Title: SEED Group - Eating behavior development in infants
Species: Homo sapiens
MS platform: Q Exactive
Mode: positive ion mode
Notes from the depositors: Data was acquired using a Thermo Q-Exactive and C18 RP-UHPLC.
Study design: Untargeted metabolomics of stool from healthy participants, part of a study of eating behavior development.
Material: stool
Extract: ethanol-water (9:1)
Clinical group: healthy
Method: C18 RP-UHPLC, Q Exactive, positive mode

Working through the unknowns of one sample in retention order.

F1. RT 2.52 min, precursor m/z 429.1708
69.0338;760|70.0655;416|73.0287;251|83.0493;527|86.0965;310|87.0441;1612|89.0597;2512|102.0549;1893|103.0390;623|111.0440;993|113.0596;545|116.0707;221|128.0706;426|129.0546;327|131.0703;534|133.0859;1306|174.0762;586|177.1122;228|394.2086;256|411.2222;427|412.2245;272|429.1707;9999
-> Small ions: 131.0703 C6H11O3+, 129.0546 C6H9O3+, 128.0706 C6H10NO2+, 116.0707 C5H10NO2+, 111.0440 C6H7O2+, 103.0390 C4H7O3+, 102.0549 C4H8NO2+, 89.0597 C4H9O2+, 87.0441 C4H7O2+, 86.0965 C5H12N+, 83.0493 C5H7O+, 73.0287 C3H5O2+, 70.0655 C4H8N+, 69.0338 C4H5O+. Formula candidates: C15H29N2O12+ 0.44. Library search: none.

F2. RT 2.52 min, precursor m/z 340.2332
59.0496;453 = C3H7O+|70.0654;1172 = C4H8N+|72.0810;363 = C4H10N+|84.0444;475 = C4H6NO+|84.0808;867 = C5H10N+|85.0285;754 = C4H5O2+|86.0965;803 = C5H12N+|87.0441;3152 = C4H7O2+|89.0597;3969 = C4H9O2+|103.0755;507 = C5H11O2+|109.0760;1931|116.0706;428 = C5H10NO2+|120.0807;572 = C8H10N+|126.0913;602 = C7H12NO+|128.0706;501 = C6H10NO2+|131.0703;1031 = C6H11O3+|133.0859;2389|175.0975;549|177.1124;519 = C8H17O4+|181.0967;461|200.0911;423|340.2337;9999 = precursor
-> Tentative composition C15H34NO7+. Another ion of the same compound would help confirm this.

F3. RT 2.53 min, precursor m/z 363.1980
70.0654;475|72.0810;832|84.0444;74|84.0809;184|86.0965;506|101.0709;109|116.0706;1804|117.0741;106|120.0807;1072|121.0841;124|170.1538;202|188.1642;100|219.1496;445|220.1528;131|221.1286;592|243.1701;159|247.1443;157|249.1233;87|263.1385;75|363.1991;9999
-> Small ions: 120.0807 C8H10N+, 116.0706 C5H10NO2+, 101.0709 C4H9N2O+, 86.0965 C5H12N+, 84.0809 C5H10N+, 72.0810 C4H10N+, 70.0654 C4H8N+. Formula candidates: C13H27N6O6+ 0.17. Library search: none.

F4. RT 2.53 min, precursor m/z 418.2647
59.0495;768 = C3H7O+|87.0441;6298 = C4H7O2+|89.0597;9999 = C4H9O2+|103.0753;792 = C5H11O2+|131.0702;2539 = C6H11O3+|133.0859;6215|175.0964;1261 = C8H15O4+|177.1121;1684 = C8H17O4+|283.1746;620 = C12H27O7+|327.2010;1576 = C14H31O8+ loss of C3H9NO2
-> Likely formula C17H36O10 ([M+NH4]+, ion C17H40NO10+).

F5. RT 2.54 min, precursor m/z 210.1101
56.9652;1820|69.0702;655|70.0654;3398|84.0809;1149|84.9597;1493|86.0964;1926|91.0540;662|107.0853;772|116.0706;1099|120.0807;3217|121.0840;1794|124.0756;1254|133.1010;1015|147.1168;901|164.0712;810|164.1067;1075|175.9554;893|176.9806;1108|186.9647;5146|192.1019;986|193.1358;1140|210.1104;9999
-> Composition C9H17NNaO3+; not identified further. Another ion of the same compound would help confirm this.

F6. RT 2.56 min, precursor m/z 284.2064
70.0654;1319|72.0810;502|73.0650;4655 = C4H9O+|81.0700;469 = C6H9+|83.0856;409 = C6H11+|84.0809;635|86.0965;761|89.0597;9999 = C4H9O2+|90.0630;434|114.0549;937|117.0909;5478 = C6H13O2+|133.0858;4697|136.0754;457|144.0808;490|161.1172;998|170.0602;850|177.1120;951|199.1071;600|239.1286;407|240.1318;406|261.0550;436|267.1799;3796 = C12H27O6+ loss of NH3
-> Tentatively 3,6,9,12,15-Pentaoxaheptadecan-1-ol, CCOCCOCCOCCOCCOCCO (C12H26O6, [M+NH4]+). Class: Organooxygen compounds.
Chance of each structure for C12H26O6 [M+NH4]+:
  3,6,9,12,15-Pentaoxaheptadecan-1-ol, CCOCCOCCOCCOCCOCCO (0.59)
  none of these (0.41)

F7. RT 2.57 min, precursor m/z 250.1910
83.0856;242 = C6H11+|86.0965;233 = C5H12N+|125.1073;5058 = C7H13N2+|126.0912;268 = C7H12NO+|177.1386;328 = C11H17N2+ loss of C3H7NO|204.1382;1283 = C13H18NO+ loss of CH6N2|223.0278;606|241.0383;405|250.1911;9999 = precursor
-> Likely formula C14H23N3O ([M+H]+, ion C14H24N3O+).
Chance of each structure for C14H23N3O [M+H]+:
  C#CC1CCC(CN)N1C(=O)C(N)C1CCCC1 (0.10)
  none of these (0.90)

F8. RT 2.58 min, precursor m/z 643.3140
70.0653;224|81.0337;188 = C5H5O+|86.0965;190|89.0596;366 = C4H9O2+|133.0858;277|227.1039;1043|228.1068;412|229.1001;457 = C18H13+|233.0701;202|453.2014;255|481.2616;3308 = C20H42NaO11+|482.2643;168|643.3148;9999 = precursor
-> Tentative composition C26H52NaO16+.
Chance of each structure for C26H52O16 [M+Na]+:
  OCCOCCOCCOCCOCCOCCOCCOCCOCCOCCOC1OC(CO)C(O)C(O)C1O (in silico) (0.14)
  none of these (0.86)
